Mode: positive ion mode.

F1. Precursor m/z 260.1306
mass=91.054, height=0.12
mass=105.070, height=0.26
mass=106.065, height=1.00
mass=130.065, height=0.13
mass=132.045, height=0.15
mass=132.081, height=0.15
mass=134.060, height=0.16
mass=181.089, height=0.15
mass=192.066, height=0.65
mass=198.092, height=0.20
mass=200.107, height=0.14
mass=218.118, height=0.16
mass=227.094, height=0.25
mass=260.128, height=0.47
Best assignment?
Main product ions: 218.118 C13H16NO2+, 198.092 C13H12NO+, 192.066 C10H10NO3+, 134.060 C8H8NO+, 106.065 C7H8N+, 105.070 C8H9+. Likely formula C15H17NO3 ([M+H]+, ion C15H18NO3+). tR 1855 s.

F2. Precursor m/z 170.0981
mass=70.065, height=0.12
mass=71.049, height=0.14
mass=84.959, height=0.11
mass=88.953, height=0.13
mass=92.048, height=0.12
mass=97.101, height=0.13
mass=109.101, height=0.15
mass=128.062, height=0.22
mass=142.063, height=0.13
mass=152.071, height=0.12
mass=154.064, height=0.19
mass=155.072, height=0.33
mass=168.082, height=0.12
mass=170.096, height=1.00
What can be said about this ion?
Main product ions: 154.064 C11H8N+, 70.065 C4H8N+. Ion formula C12H12N+; adduct and structure open. tR 1860 s.

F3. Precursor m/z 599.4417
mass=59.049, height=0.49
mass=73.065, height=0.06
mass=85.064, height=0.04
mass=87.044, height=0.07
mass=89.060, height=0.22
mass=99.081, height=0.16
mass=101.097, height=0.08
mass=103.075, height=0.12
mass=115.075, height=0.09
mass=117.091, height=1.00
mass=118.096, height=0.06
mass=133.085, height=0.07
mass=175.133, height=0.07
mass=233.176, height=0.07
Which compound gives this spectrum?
Fragments: 117.091 C6H13O2+, 115.075 C6H11O2+, 103.075 C5H11O2+, 99.081 C6H11O+, 89.060 C4H9O2+, 59.049 C3H7O+. [M+H]+ of C30H62O11; probably PPG (10), CC(O)COC(C)COC(C)COC(C)COC(C)COC(C)COC(C)COC(C)COC(C)COC(C)CO or a near isomer. Likely class: Organooxygen compounds. tR 1868 s.
Candidates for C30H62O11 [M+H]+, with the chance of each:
  PPG (10), CC(O)COC(C)COC(C)COC(C)COC(C)COC(C)COC(C)COC(C)COC(C)COC(C)CO: 0.36
  CC(O)COC(C)COC(C)COC(C)COC(C)COCC(C)OCC(C)OCC(C)OCC(C)OCC(C)O: 0.05
  OCCCOCCCOCCCOCCCOCCCOCCCOCCCOCCCOCCCOCCCO (in silico): 0.05
  something else: 0.54

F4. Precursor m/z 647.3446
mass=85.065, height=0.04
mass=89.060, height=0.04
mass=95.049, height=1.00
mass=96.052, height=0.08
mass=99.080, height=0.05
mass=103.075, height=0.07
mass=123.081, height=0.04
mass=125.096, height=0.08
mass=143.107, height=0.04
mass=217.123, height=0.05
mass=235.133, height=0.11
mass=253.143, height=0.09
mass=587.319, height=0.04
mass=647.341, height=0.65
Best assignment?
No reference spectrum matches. Formula candidates: C33H52NaO11+ 0.09. tR 1880 s.

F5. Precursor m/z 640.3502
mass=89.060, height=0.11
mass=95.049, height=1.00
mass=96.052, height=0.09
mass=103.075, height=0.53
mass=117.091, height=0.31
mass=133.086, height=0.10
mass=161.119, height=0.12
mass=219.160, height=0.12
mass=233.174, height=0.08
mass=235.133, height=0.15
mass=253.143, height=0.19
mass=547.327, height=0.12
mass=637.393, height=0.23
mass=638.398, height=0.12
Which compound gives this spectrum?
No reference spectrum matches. No confident formula. Small ions: 89.060 C4H9O2+. tR 1883 s.

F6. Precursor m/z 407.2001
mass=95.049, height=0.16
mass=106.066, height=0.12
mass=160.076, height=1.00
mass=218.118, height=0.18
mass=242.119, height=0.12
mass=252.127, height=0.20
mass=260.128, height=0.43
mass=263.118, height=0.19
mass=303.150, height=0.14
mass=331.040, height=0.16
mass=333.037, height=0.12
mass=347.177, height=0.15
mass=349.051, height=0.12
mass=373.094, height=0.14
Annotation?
Assigned ions: 263.118 C17H15N2O+, 260.128 C15H18NO3+, 160.076 C10H10NO+. Best ion formula, uncertain: C24H27N2O4+. tR 1884 s.

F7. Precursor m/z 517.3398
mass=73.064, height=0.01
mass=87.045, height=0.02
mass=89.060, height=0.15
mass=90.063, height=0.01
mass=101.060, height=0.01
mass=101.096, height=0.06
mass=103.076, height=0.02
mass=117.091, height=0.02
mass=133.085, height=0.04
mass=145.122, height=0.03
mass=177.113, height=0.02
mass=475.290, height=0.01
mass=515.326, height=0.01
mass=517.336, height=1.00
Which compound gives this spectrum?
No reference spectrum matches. Formula candidates: C27H49O9+ 0.27. Small ions: 89.060 C4H9O2+, 87.045 C4H7O2+. Often a marker: 89.060 (polyethylene glycol unit); isomers are possible. tR 1885 s.

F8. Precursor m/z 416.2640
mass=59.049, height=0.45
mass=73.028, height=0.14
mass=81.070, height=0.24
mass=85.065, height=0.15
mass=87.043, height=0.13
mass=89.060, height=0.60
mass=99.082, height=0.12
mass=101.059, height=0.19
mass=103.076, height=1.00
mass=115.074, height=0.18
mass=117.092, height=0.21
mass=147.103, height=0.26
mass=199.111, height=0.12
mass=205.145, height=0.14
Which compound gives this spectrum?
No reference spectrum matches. No confident formula. Small ions: 117.092 C6H13O2+, 89.060 C4H9O2+, 81.070 C6H9+, 73.028 C3H5O2+, 59.049 C3H7O+. Often a marker: 89.060 (polyethylene glycol unit); isomers are possible. tR 1887 s.

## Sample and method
Species: Nocardia
MS platform: maXis
Preparation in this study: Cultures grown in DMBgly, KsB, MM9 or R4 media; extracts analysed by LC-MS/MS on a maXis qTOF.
Medium: MM9
Strain: IFM0406
Title: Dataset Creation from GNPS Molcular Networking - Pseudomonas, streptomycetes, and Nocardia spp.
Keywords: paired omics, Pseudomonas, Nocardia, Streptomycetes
